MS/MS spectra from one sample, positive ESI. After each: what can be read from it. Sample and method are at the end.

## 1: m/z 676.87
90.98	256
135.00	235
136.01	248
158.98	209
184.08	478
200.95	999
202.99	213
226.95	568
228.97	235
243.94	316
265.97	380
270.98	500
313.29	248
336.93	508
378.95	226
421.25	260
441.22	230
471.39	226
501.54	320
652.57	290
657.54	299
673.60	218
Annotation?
Reads as inorganic or metal-containing ion. RT 650 s.

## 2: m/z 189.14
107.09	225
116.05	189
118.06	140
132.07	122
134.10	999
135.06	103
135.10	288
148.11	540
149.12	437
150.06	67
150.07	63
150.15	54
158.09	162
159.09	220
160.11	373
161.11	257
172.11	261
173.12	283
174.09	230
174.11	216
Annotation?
The ion is C12H17N2+. A better scan would help confirm this. RT 663 s.

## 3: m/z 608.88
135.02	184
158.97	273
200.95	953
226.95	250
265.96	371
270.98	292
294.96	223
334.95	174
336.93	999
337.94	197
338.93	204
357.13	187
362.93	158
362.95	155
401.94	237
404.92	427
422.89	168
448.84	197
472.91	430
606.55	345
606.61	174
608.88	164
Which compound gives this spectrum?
Reads as inorganic or metal-containing ion. RT 683 s.

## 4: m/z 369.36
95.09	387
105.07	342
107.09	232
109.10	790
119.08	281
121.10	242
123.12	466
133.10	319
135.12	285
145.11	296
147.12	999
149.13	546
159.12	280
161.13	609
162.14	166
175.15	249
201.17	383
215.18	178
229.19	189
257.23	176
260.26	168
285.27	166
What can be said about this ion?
The ion is C27H45+. RT 636 s.

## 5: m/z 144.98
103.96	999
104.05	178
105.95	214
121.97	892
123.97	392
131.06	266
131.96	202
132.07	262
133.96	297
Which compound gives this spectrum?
Reads as inorganic or metal-containing ion. RT 661 s.

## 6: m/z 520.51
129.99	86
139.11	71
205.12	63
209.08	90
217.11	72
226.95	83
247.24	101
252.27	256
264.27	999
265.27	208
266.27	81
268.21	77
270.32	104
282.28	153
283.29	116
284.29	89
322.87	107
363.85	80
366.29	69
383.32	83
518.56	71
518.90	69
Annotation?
The ion is C34H66NO2+. RT 661 s.

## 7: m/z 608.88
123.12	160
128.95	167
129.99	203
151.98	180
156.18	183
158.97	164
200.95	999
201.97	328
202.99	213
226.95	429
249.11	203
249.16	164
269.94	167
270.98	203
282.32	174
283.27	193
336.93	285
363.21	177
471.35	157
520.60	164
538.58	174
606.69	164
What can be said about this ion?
Reads as inorganic or metal-containing ion. RT 647 s.

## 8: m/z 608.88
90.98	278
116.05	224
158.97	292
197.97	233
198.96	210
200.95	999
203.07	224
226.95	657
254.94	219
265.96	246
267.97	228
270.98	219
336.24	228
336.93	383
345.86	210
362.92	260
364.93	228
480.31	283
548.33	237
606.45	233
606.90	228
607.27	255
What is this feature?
Reads as inorganic or metal-containing ion. RT 679 s.

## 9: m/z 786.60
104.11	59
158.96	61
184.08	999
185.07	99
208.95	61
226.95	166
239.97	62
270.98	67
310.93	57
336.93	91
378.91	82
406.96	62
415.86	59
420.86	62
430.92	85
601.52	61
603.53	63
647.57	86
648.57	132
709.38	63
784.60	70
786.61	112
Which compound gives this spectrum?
Best ion formula, uncertain: C44H85NO8P+. Class: Glycerophospholipids. RT 630 s.

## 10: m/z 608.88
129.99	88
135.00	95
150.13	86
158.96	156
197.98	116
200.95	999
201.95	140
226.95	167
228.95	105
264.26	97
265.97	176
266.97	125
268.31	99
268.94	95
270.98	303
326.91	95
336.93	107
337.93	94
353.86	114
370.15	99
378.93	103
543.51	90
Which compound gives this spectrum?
Reads as inorganic or metal-containing ion. RT 686 s.

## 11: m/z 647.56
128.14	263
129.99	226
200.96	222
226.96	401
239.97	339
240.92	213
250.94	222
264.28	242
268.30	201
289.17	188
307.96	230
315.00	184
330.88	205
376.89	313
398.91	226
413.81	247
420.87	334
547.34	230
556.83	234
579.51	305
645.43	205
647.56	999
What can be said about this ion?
Reads as inorganic or metal-containing ion. RT 627 s.

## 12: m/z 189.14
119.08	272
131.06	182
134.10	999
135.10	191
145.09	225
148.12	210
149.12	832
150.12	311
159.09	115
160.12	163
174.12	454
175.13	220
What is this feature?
Ion C12H17N2+, likely [M+H]+ of C12H16N2; structure open. RT 628 s.

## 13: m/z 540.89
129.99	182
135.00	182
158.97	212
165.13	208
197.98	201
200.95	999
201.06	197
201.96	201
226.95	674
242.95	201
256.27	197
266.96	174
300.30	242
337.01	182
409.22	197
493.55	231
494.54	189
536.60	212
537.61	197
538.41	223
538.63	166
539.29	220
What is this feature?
Reads as inorganic or metal-containing ion. RT 679 s.

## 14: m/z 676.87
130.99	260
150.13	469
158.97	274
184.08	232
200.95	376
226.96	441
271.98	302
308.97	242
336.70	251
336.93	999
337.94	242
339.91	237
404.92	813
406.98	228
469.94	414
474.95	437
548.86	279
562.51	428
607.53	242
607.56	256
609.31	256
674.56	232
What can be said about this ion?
Reads as inorganic or metal-containing ion. RT 683 s.

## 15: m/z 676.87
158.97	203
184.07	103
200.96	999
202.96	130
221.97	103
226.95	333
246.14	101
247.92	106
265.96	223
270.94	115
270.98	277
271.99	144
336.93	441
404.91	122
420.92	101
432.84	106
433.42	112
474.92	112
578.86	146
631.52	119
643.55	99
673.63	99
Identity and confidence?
Reads as inorganic or metal-containing ion. RT 656 s.

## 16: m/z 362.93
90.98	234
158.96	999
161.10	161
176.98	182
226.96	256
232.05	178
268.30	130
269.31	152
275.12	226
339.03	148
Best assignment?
Reads as inorganic or metal-containing ion. A better scan would help confirm this. RT 661 s.

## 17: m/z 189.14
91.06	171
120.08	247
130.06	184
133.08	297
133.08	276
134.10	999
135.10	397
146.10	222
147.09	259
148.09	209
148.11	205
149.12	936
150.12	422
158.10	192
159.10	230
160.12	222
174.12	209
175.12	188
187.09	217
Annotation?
The ion is C12H17N2+. A better scan would help confirm this. RT 661 s.

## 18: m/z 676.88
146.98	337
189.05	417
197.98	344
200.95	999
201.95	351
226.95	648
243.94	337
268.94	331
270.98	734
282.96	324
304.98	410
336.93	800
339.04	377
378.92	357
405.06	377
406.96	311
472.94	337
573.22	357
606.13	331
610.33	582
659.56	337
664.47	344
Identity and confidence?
Reads as inorganic or metal-containing ion. RT 643 s.

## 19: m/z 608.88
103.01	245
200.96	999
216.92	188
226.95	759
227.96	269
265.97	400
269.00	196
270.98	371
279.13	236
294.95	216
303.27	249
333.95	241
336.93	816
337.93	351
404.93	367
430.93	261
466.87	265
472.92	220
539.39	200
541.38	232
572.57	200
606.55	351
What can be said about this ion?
Reads as inorganic or metal-containing ion. RT 682 s.

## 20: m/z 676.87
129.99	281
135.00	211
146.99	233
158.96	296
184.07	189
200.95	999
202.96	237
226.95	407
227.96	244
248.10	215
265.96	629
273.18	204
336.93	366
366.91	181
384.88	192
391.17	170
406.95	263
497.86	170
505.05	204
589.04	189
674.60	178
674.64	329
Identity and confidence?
Reads as inorganic or metal-containing ion. RT 651 s.

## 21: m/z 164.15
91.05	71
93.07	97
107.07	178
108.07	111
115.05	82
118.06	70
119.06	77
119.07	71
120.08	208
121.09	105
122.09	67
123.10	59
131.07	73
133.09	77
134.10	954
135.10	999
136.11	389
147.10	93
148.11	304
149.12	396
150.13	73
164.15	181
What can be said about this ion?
Ion C11H18N+, likely [M+H]+ of C11H17N; structure open. RT 632 s.

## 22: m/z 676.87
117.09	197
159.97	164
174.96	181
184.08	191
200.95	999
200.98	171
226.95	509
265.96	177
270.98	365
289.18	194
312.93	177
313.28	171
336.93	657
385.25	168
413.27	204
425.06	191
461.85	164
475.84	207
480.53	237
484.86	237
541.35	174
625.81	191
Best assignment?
Reads as inorganic or metal-containing ion. RT 629 s.

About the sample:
Organism or sample type: Homo sapiens
MS platform: maXis
Study design: Longitudinal sputum samples from cystic fibrosis patients were profiled by untargeted LC-MS/MS to see how the sputum metabolome changes through pulmonary exacerbation, treatment and stable periods. The design also examines patient-to-patient variation, including one patient followed over several exacerbations.
Sample: extract: ethyl acetate then methanol; material: sputum; method: Bruker maXis qTOF, positive mode, LC-MS/MS; clinical group: cystic fibrosis
Data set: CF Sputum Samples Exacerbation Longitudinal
Tags: cystic fibrosis, sputum
